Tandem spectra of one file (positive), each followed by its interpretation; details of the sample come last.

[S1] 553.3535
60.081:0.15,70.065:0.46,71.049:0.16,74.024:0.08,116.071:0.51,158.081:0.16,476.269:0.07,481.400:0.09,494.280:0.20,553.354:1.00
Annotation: Mass differences fit C3H9N to 494.280. By mass alone: 158.081 C7H12NO3+, 116.071 C5H10NO2+, 74.024 C2H4NO2+, 71.049 C4H7O+, 70.065 C4H8N+, 60.081 C3H10N+. Often a marker: 70.065 (proline immonium); isomers are possible. It comes off at 6.4 min.

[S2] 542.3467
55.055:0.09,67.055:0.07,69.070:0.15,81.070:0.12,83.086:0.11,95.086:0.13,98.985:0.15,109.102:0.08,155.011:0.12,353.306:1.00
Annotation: A weak lead: LPG 19:1, C25H49O9P, [M+NH4]+. This ion alone may not settle the call. It comes off at 7.0 min.
Peak assignments: 353.306: C22H41O3+ | 155.011: C3H8O5P+ | 109.102: C8H13+ | 98.985: H4O4P+ | 95.086: C7H11+ | 83.086: C6H11+ | 81.070: C6H9+ | 69.070: C5H9+ | 67.055: C5H7+ | 55.055: C4H7+

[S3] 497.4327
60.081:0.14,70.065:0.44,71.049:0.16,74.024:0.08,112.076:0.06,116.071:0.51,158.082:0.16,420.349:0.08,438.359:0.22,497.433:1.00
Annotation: Best ion formula, uncertain: C29H57N2O4+. Class: Carboxylic acids and derivatives. It comes off at 7.0 min.
Peak assignments: 497.433: C29H57N2O4+ (precursor) | 438.359: C26H48NO4+ (C3H9N lost) | 420.349: C26H46NO3+ (C3H11NO lost) | 158.082: C7H12NO3+ | 116.071: C5H10NO2+ | 112.076: C6H10NO+ | 74.024: C2H4NO2+ | 71.049: C4H7O+ | 70.065: C4H8N+ | 60.081: C3H10N+

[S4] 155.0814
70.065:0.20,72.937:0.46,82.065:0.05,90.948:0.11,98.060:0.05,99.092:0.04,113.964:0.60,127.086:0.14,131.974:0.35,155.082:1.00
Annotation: The ion is C7H11N2O2+. Much of the strong signal is not assigned to this ion. It comes off at 4.7 min.

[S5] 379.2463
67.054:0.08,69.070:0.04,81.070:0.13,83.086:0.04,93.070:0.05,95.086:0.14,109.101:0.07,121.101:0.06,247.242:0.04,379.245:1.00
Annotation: Best ion formula, uncertain: C20H36NaO5+. It comes off at 6.1 min.
Peak assignments: 379.245: C20H36NaO5+ (precursor) | 247.242: C18H31+ | 109.101: C8H13+ | 95.086: C7H11+ | 93.070: C7H9+ | 83.086: C6H11+ | 81.070: C6H9+ | 69.070: C5H9+ | 67.054: C5H7+

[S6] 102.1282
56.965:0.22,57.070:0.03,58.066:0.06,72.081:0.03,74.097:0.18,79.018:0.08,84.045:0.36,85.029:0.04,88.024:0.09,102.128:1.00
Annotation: The ion is C6H16N+. It comes off at 7.4 min.

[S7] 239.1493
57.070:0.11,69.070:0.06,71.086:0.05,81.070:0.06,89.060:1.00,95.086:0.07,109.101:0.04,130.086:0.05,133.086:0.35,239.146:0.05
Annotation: Likely pentaethylene glycol, OCCOCCOCCOCCOCCO (C10H22O6, [M+H]+). Class: Organooxygen compounds. It comes off at 6.8 min.
Chance of each structure for C10H22O6 [M+H]+: 0.86 pentaethylene glycol, OCCOCCOCCOCCOCCO | 0.14 something else
Peak assignments: 239.146: C10H23O6+ (precursor) | 133.086: C6H13O3+ (piece *CCOCCOCCO) | 109.101: C8H13+ | 95.086: C7H11+ | 89.060: C4H9O2+ (piece *CCOCCO) | 81.070: C6H9+ | 71.086: C5H11+ | 69.070: C5H9+ | 57.070: C4H9+

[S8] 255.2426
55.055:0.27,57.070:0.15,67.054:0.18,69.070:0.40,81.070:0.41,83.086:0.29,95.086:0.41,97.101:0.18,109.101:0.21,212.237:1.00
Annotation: Best ion formula, uncertain: C15H31N2O+. It comes off at 5.9 min.
Peak assignments: 212.237: C14H30N+ (HNCO lost) | 109.101: C8H13+ | 97.101: C7H13+ | 95.086: C7H11+ | 83.086: C6H11+ | 81.070: C6H9+ | 69.070: C5H9+ | 67.054: C5H7+ | 57.070: C4H9+ | 55.055: C4H7+

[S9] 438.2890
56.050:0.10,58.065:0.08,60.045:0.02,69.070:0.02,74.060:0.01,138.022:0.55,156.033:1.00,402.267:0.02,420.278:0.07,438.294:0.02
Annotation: Ranked ion formulas (unconfirmed): C21H44NO6S+ (100% of fragment height). If right, neutral C21H43NO6S, [M+H]+. Assuming C21H44NO6S+: fragments: 420.278 C21H42NO5S+, 156.033 C3H10NO4S+, 138.022 C3H8NO3S+, 58.065 C3H8N+, 56.050 C3H6N+. It comes off at 6.2 min.

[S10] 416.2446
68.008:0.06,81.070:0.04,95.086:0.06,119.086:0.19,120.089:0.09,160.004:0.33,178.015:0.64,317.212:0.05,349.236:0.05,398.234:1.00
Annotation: Ion C19H39NNaO5S+, likely [M+Na]+ of C19H39NO5S; structure open. Class: Fatty Acyls. This ion alone may not settle the call. It comes off at 6.3 min.
Peak assignments: 398.234: C19H37NNaO4S+ (H2O lost) | 178.015: C3H9NNaO4S+ | 160.004: C3H7NNaO3S+ | 119.086: C9H11+ | 95.086: C7H11+

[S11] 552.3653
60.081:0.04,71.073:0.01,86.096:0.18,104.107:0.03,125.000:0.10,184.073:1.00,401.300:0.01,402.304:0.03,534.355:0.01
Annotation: Likely the lipid PC 19:0 (C27H54NO8P, [M+H]+). It comes off at 4.8 min.
Peak assignments: 184.073: C5H15NO4P+ | 125.000: C2H6O4P+ | 86.096: C5H12N+

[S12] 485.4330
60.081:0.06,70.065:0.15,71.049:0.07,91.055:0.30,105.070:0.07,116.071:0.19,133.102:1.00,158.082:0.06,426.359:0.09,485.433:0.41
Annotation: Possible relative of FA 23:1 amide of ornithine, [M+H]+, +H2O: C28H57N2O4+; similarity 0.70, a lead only. Ranked ion formulas (unconfirmed): C28H57N2O4+ (97% of fragment height). By mass alone: 158.082 C7H12NO3+, 133.102 C10H13+, 116.071 C5H10NO2+, 105.070 C8H9+, 91.055 C7H7+, 71.049 C4H7O+, 70.065 C4H8N+, 60.081 C3H10N+. Often a marker: 91.055 (benzyl or tropylium), 70.065 (proline immonium); isomers are possible. It comes off at 7.2 min.

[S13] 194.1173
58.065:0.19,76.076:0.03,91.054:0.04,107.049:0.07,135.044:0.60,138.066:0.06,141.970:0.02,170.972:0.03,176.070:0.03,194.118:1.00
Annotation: Tentatively (4-carboxyphenyl)methyl-trimethylazanium, C[N+](C)(C)Cc1ccc(C(=O)O)cc1 or a related isomer (C11H16NO2, [M]+). It comes off at 4.7 min.
Chance of each structure for C11H16NO2 [M]+: 0.34 (4-carboxyphenyl)methyl-trimethylazanium, C[N+](C)(C)Cc1ccc(C(=O)O)cc1 | 0.06 (3-carboxyphenyl)methyl-trimethylazanium, C[N+](C)(C)Cc1cccc(C(=O)O)c1 | 0.60 something else
Peak assignments: 194.118: C11H16NO2+ (precursor) | 135.044: C8H7O2+ (C3H9N lost) | 107.049: C7H7O+ (C4H9NO lost) | 91.054: C7H7+ | 76.076: C3H10NO+ | 58.065: C3H8N+

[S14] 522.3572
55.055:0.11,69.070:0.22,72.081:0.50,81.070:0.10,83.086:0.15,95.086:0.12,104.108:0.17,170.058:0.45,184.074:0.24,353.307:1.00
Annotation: Best ion formula, uncertain: C26H53NO7P+. Class: Glycerophospholipids. It comes off at 7.1 min.
Peak assignments: 353.307: C22H41O3+ | 184.074: C5H15NO4P+ | 170.058: C4H13NO4P+ | 104.108: C5H14NO+ | 95.086: C7H11+ | 83.086: C6H11+ | 81.070: C6H9+ | 72.081: C4H10N+ | 69.070: C5H9+ | 55.055: C4H7+

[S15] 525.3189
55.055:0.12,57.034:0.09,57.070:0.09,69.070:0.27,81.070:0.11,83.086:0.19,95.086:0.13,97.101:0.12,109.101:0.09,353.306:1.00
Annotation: A weak lead: LPG 19:1, C25H49O9P, [M+H]+. It comes off at 6.7 min.
Peak assignments: 353.306: C22H41O3+ | 109.101: C8H13+ | 97.101: C7H13+ | 95.086: C7H11+ | 83.086: C6H11+ | 81.070: C6H9+ | 69.070: C5H9+ | 57.070: C4H9+ | 57.034: C3H5O+ | 55.055: C4H7+

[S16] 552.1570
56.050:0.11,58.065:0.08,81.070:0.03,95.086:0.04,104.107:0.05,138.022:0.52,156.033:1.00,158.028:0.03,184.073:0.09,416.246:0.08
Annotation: By mass alone: 104.107 C5H14NO+, 58.065 C3H8N+, 56.050 C3H6N+. It comes off at 5.7 min.

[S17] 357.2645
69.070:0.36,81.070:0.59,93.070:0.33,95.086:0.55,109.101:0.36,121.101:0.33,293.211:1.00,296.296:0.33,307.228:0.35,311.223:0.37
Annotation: Ion C20H37O5+, likely [M+H]+ of C20H36O5; structure open. It comes off at 6.8 min.
Peak assignments: 311.223: C18H31O4+ (C2H6O lost) | 307.228: C19H31O3+ (CH6O2 lost) | 293.211: C18H29O3+ (C2H8O2 lost) | 109.101: C8H13+ | 95.086: C7H11+ | 93.070: C7H9+ | 81.070: C6H9+ | 69.070: C5H9+

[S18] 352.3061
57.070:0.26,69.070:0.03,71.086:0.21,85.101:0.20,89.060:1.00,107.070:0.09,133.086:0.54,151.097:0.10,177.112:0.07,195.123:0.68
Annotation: Tentatively 2-[2-[2-(2-decoxyethoxy)ethoxy]ethoxy]ethanol, CCCCCCCCCCOCCOCCOCCOCCO or a related isomer (C18H38O5, [M+NH4]+). Class: Organooxygen compounds. It comes off at 5.3 min.
Chance of each structure for C18H38O5 [M+NH4]+: 0.58 2-[2-[2-(2-decoxyethoxy)ethoxy]ethoxy]ethanol, CCCCCCCCCCOCCOCCOCCOCCO | 0.08 2-[2-[2-[2-(8-methylnonoxy)ethoxy]ethoxy]ethoxy]ethanol, CC(C)CCCCCCCOCCOCCOCCOCCO | 0.34 something else
Peak assignments: 195.123: C8H19O5+ | 151.097: C6H15O4+ | 107.070: C4H11O3+ | 85.101: C6H13+ | 71.086: C5H11+ | 57.070: C4H9+

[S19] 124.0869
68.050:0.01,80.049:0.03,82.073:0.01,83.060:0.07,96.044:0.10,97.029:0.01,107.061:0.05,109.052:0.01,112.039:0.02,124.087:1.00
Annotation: The ion is C6H10N3+. Class: Diazines. It comes off at 5.7 min.
Peak assignments: 124.087: C6H10N3+ (precursor) | 107.061: C6H7N2+ (NH3 lost) | 83.060: C4H7N2+ (C2H3N lost) | 80.049: C5H6N+ (CH4N2 lost) | 68.050: C4H6N+ (C2H4N2 lost)

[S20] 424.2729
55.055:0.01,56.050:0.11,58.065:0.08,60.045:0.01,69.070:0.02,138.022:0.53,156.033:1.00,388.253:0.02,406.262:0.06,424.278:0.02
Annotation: Ranked ion formulas (unconfirmed): C20H42NO6S+ (100% of fragment height); C22H39N3O3P+ (100% of fragment height). If right, neutral C20H41NO6S, [M+H]+. Assuming C20H42NO6S+: assigned ions: 406.262 C20H40NO5S+, 156.033 C3H10NO4S+, 138.022 C3H8NO3S+, 58.065 C3H8N+, 56.050 C3H6N+. It comes off at 5.6 min.

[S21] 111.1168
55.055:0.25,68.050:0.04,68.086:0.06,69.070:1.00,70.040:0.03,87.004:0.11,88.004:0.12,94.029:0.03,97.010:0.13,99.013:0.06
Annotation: Ion C8H15+, likely [M+H-H2O]+ of C8H16O; structure open. A better scan would help confirm this. It comes off at 6.5 min.
Peak assignments: 69.070: C5H9+ (C3H6 lost) | 55.055: C4H7+ (C4H8 lost)

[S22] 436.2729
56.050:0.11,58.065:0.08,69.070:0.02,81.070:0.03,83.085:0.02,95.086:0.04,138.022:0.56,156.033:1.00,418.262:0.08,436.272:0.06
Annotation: Best ion formula, uncertain: C21H42NO6S+. It comes off at 5.5 min.
Peak assignments: 436.272: C21H42NO6S+ (precursor) | 418.262: C21H40NO5S+ (H2O lost) | 156.033: C3H10NO4S+ | 138.022: C3H8NO3S+ | 58.065: C3H8N+ | 56.050: C3H6N+

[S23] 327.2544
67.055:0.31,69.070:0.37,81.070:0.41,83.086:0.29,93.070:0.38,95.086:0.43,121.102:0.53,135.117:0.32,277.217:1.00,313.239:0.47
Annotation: Ion C19H35O4+, likely [M+H]+ of C19H34O4; structure open. Class: Fatty Acyls. It comes off at 7.0 min.
Peak assignments: 313.239: C18H33O4+ (CH2 lost) | 277.217: C18H29O2+ (CH6O2 lost) | 135.117: C10H15+ | 95.086: C7H11+ | 93.070: C7H9+ | 83.086: C6H11+ | 81.070: C6H9+ | 69.070: C5H9+ | 67.055: C5H7+

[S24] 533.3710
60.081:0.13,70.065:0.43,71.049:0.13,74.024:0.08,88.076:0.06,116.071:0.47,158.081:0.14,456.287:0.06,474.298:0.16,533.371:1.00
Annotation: Ranked ion formulas (unconfirmed): C27H54N2O6P+ (100% of fragment height). Mass differences fit C3H9N to 474.298. By mass alone: 158.081 C7H12NO3+, 116.071 C5H10NO2+, 88.076 C4H10NO+, 74.024 C2H4NO2+, 71.049 C4H7O+, 70.065 C4H8N+, 60.081 C3H10N+. Often a marker: 70.065 (proline immonium); isomers are possible. It comes off at 4.8 min.

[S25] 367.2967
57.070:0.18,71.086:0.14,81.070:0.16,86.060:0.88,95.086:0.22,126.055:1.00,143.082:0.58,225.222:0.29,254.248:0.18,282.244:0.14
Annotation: Best ion formula, uncertain: C19H44O4P+. May be an in-source fragment. Much of the strong signal is not assigned to this ion. It comes off at 7.4 min.

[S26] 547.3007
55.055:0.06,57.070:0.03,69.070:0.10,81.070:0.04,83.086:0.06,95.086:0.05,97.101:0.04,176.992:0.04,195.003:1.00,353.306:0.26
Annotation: A weak lead: LPG 19:1, C25H49O9P, [M+Na]+. It comes off at 6.7 min.
Peak assignments: 353.306: C22H41O3+ | 195.003: C3H9NaO6P+ | 176.992: C3H7NaO5P+ | 95.086: C7H11+ | 83.086: C6H11+ | 69.070: C5H9+ | 55.055: C4H7+

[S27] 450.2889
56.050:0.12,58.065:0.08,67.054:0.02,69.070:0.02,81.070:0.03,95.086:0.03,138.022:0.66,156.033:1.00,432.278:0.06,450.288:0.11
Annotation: Best ion formula, uncertain: C22H44NO6S+. It comes off at 6.1 min.
Chance of each structure for C22H43NO6S [M+H]+: 0.29 2-(octadecanoylamino)-4-sulfobutanoic acid, CCCCCCCCCCCCCCCCCC(=O)NC(CCS(=O)(=O)O)C(=O)O | 0.71 something else
Peak assignments: 450.288: C22H44NO6S+ (precursor) | 432.278: C22H42NO5S+ (H2O lost) | 156.033: C3H10NO4S+ | 138.022: C3H8NO3S+ | 58.065: C3H8N+ | 56.050: C3H6N+

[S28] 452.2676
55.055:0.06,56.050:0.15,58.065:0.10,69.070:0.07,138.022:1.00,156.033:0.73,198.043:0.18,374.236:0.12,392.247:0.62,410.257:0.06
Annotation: Ranked ion formulas (unconfirmed): C21H42NO7S+ (100% of fragment height). Assuming C21H42NO7S+: peaks explained: 410.257 C19H40NO6S+, 392.247 C19H38NO5S+, 374.236 C19H36NO4S+, 198.043 C5H12NO5S+, 156.033 C3H10NO4S+, 138.022 C3H8NO3S+, 69.070 C5H9+, 58.065 C3H8N+, 56.050 C3H6N+, 55.055 C4H7+. Mass differences fit C2H4O2 to 392.247. It comes off at 5.6 min.

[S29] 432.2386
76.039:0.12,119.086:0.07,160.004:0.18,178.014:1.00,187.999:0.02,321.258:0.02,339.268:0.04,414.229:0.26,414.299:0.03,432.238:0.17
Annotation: Ion C19H39NNaO6S+, likely [M+Na]+ of C19H39NO6S; structure open. It comes off at 4.8 min.
Peak assignments: 432.238: C19H39NNaO6S+ (precursor) | 414.229: C19H37NNaO5S+ (H2O lost) | 119.086: C9H11+ | 76.039: C2H6NO2+

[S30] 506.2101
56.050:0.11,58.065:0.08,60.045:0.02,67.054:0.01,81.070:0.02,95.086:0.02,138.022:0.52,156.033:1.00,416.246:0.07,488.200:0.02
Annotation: Ranked ion formulas (unconfirmed): C28H32N3O4S+ (97% of fragment height). By mass alone: 58.065 C3H8N+, 56.050 C3H6N+. It comes off at 5.6 min.

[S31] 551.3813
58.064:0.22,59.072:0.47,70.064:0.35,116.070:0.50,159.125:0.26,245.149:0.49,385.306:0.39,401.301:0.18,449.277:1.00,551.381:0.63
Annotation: Ranked ion formulas (unconfirmed): C27H56N2O7P+ (83% of fragment height); C29H51N4O6+ (90% of fragment height). By mass alone: 116.070 C5H10NO2+, 58.064 C3H8N+. It comes off at 4.7 min.

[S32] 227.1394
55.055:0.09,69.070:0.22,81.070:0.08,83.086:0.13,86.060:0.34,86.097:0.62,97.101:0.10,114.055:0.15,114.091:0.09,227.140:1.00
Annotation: Tentatively cyclo(L-Leu-L-4-Hyp), CC(C)CC1NC(=O)C2CC(O)CN2C1=O or a related isomer (C11H18N2O3, [M+H]+). Class: Carboxylic acids and derivatives. It comes off at 6.2 min.
Chance of each structure for C11H18N2O3 [M+H]+: 0.10 cyclo(L-Leu-L-4-Hyp), CC(C)CC1NC(=O)C2CC(O)CN2C1=O | 0.06 CC(C)CC1NC(=O)C2C(O)CCN2C1=O | 0.05 CCC(C)C1NC(=O)C2CC(O)CN2C1=O | 0.05 CCC(C)C1NC(=O)C2C(O)CCN2C1=O | 0.74 something else
Peak assignments: 227.140: C11H19N2O3+ (precursor) | 114.091: C6H12NO+ | 114.055: C5H8NO2+ | 97.101: C7H13+ | 86.097: C5H12N+ | 86.060: C4H8NO+ | 83.086: C6H11+ | 81.070: C6H9+ | 69.070: C5H9+ | 55.055: C4H7+

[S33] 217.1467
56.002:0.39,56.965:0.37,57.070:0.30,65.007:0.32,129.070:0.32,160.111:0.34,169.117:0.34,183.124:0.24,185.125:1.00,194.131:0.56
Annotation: By mass alone: 160.111 C11H14N+, 57.070 C4H9+. It comes off at 6.8 min.

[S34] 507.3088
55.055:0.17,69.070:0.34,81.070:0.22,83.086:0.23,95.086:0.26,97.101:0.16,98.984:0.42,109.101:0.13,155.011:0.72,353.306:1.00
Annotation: Best ion formula, uncertain: C30H44NaO5+. This ion alone may not settle the call. It comes off at 6.9 min.
Peak assignments: 353.306: C22H41O3+ | 109.101: C8H13+ | 97.101: C7H13+ | 95.086: C7H11+ | 83.086: C6H11+ | 81.070: C6H9+ | 69.070: C5H9+ | 55.055: C4H7+

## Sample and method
Source given for the study: community of bacterial strains
MS platform: Q Exactive Plus
Preparation in this study: Strains grown in marine broth 14 days at 25 C, ethyl acetate extraction, C18 SPE cleanup, Hypersil GOLD C18 column, Q Exactive Plus, positive mode data-dependent MS/MS.
Method: Q Exactive Plus, C18, positive mode
Extract: ethyl acetate
Setting: sponge outer cup
Material: bacterial culture ethyl acetate extract
Medium: marine broth
Title: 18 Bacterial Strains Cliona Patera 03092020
Keywords: bacteria, marine, cliona patera
MassIVE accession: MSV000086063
